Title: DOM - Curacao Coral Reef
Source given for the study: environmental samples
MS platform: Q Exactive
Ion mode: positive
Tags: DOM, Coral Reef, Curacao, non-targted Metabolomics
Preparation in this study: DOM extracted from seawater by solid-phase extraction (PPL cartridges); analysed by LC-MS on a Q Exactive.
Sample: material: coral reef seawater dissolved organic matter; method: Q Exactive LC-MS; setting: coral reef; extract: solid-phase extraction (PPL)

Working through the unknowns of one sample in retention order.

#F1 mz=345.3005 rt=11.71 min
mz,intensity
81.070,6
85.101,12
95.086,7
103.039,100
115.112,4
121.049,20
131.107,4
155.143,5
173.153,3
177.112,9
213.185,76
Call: Ion C20H41O4+, likely [M+H]+ of C20H40O4; structure open. Confidence 0.76.
Fragment ions: 81.070 C6H9+ | 85.101 C6H13+ | 95.086 C7H11+ | 103.039 C4H7O3+ | 115.112 C7H15O+ | 121.049 C4H9O4+ | 155.143 C10H19O+ | 213.185 C13H25O2+

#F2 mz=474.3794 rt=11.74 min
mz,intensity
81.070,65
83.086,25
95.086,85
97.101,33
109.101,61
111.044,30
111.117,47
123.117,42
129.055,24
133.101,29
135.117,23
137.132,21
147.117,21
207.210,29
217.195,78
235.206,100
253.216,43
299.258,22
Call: Ion C26H52NO6+, likely [M+NH4]+ of C26H48O6; structure open. A better scan would help confirm this. Confidence 0.91.
Fragment ions: 81.070 C6H9+ | 83.086 C6H11+ | 95.086 C7H11+ | 97.101 C7H13+ | 109.101 C8H13+ | 111.044 C6H7O2+ | 111.117 C8H15+ | 123.117 C9H15+ | 129.055 C6H9O3+ | 133.101 C10H13+ | 135.117 C10H15+ | 137.132 C10H17+ | 147.117 C11H15+ | 207.210 C15H27+ | 217.195 C16H25+ | 235.206 C16H27O+ | 253.216 C16H29O2+ | 299.258 C18H35O3+

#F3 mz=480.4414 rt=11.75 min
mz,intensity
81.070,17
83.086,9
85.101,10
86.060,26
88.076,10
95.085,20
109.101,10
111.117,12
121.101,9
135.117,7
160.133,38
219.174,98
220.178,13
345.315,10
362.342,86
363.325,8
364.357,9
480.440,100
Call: Ion formula probably C30H58NO3+. Confidence 0.53.
Fragment ions: 81.070 C6H9+ | 83.086 C6H11+ | 85.101 C6H13+ | 86.060 C4H8NO+ | 88.076 C4H10NO+ | 95.085 C7H11+ | 109.101 C8H13+ | 111.117 C8H15+ | 121.101 C9H13+ | 135.117 C10H15+ | 160.133 C8H18NO2+ | 219.174 C15H23O+ | 362.342 C24H44NO+ | 363.325 C24H43O2+ | 364.357 C24H46NO+ | 480.440 C30H58NO3+ (precursor)

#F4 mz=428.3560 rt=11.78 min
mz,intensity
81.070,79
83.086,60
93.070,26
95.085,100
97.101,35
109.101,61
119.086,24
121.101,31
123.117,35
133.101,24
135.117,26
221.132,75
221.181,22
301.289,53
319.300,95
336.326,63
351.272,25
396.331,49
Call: Small ions: 135.117 C10H15+, 133.101 C10H13+, 123.117 C9H15+, 121.101 C9H13+, 119.086 C9H11+, 109.101 C8H13+, 97.101 C7H13+, 95.085 C7H11+, 93.070 C7H9+, 83.086 C6H11+, 81.070 C6H9+. Ranked ion formulas (unconfirmed): C25H50NO2S+ (score 0.33, explains 91%). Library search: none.

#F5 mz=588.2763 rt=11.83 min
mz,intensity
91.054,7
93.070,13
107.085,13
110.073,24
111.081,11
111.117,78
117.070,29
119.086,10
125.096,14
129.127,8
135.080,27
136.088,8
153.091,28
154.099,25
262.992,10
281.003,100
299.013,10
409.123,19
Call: Small ions: 153.091 C9H13O2+, 135.080 C9H11O+, 129.127 C8H17O+, 125.096 C8H13O+, 119.086 C9H11+, 117.070 C9H9+, 111.117 C8H15+, 111.081 C7H11O+, 107.085 C8H11+, 93.070 C7H9+, 91.054 C7H7+. No confident formula. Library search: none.

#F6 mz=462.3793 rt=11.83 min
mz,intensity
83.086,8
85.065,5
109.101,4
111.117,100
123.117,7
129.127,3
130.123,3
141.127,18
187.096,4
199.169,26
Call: Ion C25H52NO6+, likely [M+NH4]+ of C25H48O6; structure open. Confidence 0.71.
Fragment ions: 83.086 C6H11+ | 85.065 C5H9O+ | 111.117 C8H15+ | 123.117 C9H15+ | 141.127 C9H17O+ | 199.169 C12H23O2+

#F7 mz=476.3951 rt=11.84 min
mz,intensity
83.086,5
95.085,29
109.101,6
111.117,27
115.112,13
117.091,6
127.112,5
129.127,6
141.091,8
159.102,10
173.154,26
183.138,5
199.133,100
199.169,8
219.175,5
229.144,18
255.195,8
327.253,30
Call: Ion formula probably C26H54NO6+. A better scan would help confirm this. Confidence 0.71.
Fragment ions: 83.086 C6H11+ | 95.085 C7H11+ | 109.101 C8H13+ | 111.117 C8H15+ | 115.112 C7H15O+ | 117.091 C6H13O2+ | 127.112 C8H15O+ | 129.127 C8H17O+ | 141.091 C8H13O2+ | 159.102 C8H15O3+ | 173.154 C10H21O2+ | 183.138 C11H19O2+ | 199.133 C11H19O3+ | 199.169 C12H23O2+ | 219.175 C15H23O+ | 229.144 C12H21O4+ | 255.195 C15H27O3+

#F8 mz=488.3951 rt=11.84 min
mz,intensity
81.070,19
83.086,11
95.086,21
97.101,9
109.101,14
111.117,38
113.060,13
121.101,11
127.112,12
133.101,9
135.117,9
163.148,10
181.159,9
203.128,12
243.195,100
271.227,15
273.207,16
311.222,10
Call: Ion C27H54NO6+, likely [M+NH4]+ of C27H50O6; structure open. A better scan would help confirm this. Confidence 0.89.
Fragment ions: 81.070 C6H9+ | 83.086 C6H11+ | 95.086 C7H11+ | 97.101 C7H13+ | 109.101 C8H13+ | 111.117 C8H15+ | 113.060 C6H9O2+ | 121.101 C9H13+ | 127.112 C8H15O+ | 133.101 C10H13+ | 135.117 C10H15+ | 163.148 C12H19+ | 181.159 C12H21O+ | 203.128 C10H19O4+ | 243.195 C14H27O3+ | 271.227 C16H31O3+ | 273.207 C15H29O4+
